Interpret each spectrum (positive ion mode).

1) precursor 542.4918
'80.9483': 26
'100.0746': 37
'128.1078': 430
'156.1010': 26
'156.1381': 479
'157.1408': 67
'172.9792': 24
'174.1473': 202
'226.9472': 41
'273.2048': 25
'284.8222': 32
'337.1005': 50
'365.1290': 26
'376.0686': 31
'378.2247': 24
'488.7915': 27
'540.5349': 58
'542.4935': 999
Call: Best ion formula, uncertain: C36H64NO2+. This scan alone may not settle the call. Elutes at 10.1 min.

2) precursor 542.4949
'84.0831': 28
'90.9720': 27
'100.0732': 57
'128.1069': 464 <C7H14NO+>
'128.1439': 40 <C8H18N+>
'129.1118': 35
'137.0624': 25
'156.0421': 25
'156.0968': 24
'156.1374': 583 <C9H18NO+>
'157.1423': 69
'174.1479': 175 <C9H20NO2+>
'273.0908': 24
'337.1021': 56
'499.3071': 40
'502.0305': 26
'539.3390': 44
'542.4938': 999 <C36H64NO2+ precursor>
Call: Best ion formula, uncertain: C36H64NO2+. This scan alone may not settle the call. Confidence 0.74. Elutes at 10.1 min.

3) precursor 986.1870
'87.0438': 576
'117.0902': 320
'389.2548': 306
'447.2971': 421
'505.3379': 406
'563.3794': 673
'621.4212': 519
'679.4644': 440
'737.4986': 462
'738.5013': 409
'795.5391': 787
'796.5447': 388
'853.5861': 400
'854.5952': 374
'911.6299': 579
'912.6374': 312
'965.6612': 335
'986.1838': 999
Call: Small ions: 87.0438 C4H7O2+. No formula scored well. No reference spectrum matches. Elutes at 10.1 min.

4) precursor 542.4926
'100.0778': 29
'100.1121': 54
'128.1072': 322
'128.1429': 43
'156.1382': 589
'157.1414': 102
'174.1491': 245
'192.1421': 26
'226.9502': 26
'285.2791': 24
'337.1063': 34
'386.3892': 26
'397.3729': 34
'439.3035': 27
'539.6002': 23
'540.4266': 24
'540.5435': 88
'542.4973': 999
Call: Small ions: 156.1382 C9H18NO+, 128.1429 C8H18N+, 128.1072 C7H14NO+, 100.1121 C6H14N+. No formula scored well. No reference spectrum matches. Elutes at 10.1 min.

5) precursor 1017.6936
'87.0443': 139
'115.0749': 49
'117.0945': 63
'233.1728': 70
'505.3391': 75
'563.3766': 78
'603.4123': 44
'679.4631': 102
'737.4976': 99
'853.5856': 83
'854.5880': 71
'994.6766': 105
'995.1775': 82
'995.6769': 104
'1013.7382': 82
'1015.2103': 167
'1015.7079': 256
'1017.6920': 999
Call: Small ions: 115.0749 C6H11O2+, 87.0443 C4H7O2+. No formula scored well. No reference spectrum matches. Elutes at 10.2 min.

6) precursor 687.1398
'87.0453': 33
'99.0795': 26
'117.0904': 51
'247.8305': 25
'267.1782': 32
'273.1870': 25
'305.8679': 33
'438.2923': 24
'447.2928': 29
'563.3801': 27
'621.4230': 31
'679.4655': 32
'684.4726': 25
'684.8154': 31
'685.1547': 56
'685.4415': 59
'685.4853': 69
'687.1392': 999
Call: Small ions: 117.0904 C6H13O2+. No formula scored well. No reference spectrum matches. Elutes at 10.2 min.

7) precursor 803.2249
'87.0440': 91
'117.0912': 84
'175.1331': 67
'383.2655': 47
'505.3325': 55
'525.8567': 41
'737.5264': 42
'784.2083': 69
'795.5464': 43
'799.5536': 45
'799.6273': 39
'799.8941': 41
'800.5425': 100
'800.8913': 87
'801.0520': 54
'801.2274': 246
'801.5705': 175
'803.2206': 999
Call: Small ions: 117.0912 C6H13O2+, 87.0440 C4H7O2+. No formula scored well. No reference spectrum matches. Elutes at 10.2 min.

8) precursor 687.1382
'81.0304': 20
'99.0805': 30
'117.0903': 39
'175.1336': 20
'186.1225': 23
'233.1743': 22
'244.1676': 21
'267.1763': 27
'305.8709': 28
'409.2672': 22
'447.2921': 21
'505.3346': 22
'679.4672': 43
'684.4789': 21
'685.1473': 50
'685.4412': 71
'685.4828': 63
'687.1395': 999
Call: Small ions: 99.0805 C6H11O+. No formula scored well. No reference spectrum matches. Elutes at 10.2 min.

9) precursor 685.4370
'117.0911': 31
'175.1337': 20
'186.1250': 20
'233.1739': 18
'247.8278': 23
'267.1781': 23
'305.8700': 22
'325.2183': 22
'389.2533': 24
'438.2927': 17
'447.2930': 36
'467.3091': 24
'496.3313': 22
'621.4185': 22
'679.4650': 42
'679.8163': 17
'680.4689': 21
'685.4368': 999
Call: Best ion formula, uncertain: C42H63NaO4P+. This ion alone may not settle the call. Elutes at 10.2 min.

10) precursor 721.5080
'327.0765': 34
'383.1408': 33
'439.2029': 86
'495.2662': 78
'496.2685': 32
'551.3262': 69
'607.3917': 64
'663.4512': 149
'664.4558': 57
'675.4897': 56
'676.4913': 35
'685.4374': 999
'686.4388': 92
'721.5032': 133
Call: Best ion formula, uncertain: C44H70N2O4P+. This ion alone may not settle the call. Some main peaks are unassigned, so the spectrum may be mixed. Elutes at 10.2 min.

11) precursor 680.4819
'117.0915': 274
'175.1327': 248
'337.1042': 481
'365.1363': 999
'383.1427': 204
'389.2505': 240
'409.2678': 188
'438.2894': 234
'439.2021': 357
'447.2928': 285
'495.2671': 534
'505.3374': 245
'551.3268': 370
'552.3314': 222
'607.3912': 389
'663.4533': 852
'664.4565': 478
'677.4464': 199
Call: Best ion formula, uncertain: C42H67NO4P+. Elutes at 10.2 min.

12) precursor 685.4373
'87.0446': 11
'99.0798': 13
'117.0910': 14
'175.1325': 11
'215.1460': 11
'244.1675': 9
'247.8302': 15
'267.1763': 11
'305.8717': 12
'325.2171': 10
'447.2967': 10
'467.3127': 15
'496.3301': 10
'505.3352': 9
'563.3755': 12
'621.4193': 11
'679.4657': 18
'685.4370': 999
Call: Best ion formula, uncertain: C42H63NaO4P+. This ion alone may not settle the call. Elutes at 10.3 min.

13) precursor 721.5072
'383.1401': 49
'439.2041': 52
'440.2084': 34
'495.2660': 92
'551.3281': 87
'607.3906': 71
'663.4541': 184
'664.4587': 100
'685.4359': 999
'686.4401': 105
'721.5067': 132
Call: Best ion formula, uncertain: C44H70N2O4P+. This ion alone may not settle the call. Some main peaks are unassigned, so the spectrum may be mixed. Elutes at 10.3 min.

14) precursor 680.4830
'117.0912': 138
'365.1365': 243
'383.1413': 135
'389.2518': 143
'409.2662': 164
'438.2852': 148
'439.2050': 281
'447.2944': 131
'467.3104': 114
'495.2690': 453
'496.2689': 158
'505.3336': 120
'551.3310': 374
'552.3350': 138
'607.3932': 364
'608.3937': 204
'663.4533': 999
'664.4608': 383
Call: Small ions: 117.0912 C6H13O2+. No formula scored well. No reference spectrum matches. Elutes at 10.3 min.

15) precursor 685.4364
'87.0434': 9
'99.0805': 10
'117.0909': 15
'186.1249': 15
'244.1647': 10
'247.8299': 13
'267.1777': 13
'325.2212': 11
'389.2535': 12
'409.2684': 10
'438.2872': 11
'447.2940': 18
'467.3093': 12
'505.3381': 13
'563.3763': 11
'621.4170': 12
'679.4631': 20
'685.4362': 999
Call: Best ion formula, uncertain: C42H63NaO4P+. This ion alone may not settle the call. Elutes at 10.3 min.

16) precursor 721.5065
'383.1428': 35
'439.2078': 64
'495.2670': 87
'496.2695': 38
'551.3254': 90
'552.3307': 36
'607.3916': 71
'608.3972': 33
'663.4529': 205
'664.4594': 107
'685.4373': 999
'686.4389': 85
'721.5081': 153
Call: Best ion formula, uncertain: C44H70N2O4P+. This ion alone may not settle the call. Some main peaks are unassigned, so the spectrum may be mixed. Elutes at 10.3 min.

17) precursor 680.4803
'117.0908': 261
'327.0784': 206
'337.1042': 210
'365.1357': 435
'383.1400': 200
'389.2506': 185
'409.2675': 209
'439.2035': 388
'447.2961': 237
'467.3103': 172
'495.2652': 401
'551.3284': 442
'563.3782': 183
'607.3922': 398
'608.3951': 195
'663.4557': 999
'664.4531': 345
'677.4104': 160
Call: Best ion formula, uncertain: C42H67NO4P+. This scan alone may not settle the call. Elutes at 10.3 min.

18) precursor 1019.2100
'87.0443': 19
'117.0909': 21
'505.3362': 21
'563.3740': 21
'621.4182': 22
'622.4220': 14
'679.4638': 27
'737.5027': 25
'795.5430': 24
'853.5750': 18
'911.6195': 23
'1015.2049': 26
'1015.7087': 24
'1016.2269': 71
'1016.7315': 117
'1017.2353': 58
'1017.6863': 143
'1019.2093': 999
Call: Small ions: 117.0909 C6H13O2+, 87.0443 C4H7O2+. No formula scored well. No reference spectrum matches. Elutes at 10.3 min.

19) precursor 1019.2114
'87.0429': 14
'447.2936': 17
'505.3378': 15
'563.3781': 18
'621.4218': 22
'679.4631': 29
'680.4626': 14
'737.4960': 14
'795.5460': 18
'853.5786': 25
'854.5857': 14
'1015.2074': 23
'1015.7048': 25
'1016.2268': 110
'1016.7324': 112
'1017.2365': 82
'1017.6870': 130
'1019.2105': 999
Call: No formula scored well. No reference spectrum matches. Elutes at 10.3 min.

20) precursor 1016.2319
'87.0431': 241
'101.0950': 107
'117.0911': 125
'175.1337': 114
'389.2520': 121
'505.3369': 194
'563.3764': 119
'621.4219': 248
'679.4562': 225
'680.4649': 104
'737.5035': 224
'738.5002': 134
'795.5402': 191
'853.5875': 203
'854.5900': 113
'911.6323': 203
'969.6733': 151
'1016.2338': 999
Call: Small ions: 117.0911 C6H13O2+. No formula scored well. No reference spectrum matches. Elutes at 10.3 min.

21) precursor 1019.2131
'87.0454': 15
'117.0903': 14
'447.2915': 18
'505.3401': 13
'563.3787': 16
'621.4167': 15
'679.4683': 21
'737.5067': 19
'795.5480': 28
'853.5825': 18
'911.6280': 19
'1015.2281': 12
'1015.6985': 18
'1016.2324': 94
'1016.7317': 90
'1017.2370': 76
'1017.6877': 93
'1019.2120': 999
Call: Small ions: 117.0903 C6H13O2+. No formula scored well. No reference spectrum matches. Elutes at 10.3 min.

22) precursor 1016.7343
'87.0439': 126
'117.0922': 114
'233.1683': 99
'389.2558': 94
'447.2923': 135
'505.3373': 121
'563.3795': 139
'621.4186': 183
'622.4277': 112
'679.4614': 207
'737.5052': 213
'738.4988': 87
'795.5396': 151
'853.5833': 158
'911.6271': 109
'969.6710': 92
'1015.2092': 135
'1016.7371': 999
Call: Small ions: 87.0439 C4H7O2+. No formula scored well. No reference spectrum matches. Elutes at 10.3 min.

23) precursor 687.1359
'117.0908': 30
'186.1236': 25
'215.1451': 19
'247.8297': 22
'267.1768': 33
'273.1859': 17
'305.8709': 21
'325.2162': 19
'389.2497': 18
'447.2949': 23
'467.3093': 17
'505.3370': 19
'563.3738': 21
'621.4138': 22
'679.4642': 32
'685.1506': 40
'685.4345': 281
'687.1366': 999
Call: Small ions: 117.0908 C6H13O2+. No formula scored well. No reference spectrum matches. Elutes at 10.3 min.

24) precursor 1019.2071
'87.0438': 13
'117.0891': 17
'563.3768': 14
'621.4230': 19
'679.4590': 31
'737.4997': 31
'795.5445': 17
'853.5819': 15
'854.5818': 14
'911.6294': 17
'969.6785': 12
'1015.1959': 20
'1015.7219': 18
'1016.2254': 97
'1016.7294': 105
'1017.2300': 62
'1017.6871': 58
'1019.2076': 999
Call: Small ions: 87.0438 C4H7O2+. No formula scored well. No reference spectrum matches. Elutes at 10.3 min.

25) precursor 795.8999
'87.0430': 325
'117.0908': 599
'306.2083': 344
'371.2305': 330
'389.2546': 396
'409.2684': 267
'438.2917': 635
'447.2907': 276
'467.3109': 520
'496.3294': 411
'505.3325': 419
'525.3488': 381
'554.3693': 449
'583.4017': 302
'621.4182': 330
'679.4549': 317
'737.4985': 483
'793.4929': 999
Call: Small ions: 117.0908 C6H13O2+. No formula scored well. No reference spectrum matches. Elutes at 10.4 min.

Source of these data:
Organism or sample type: Homo sapiens
Acquired on: maXis
Material: feces
Data set: Danone fermentation study
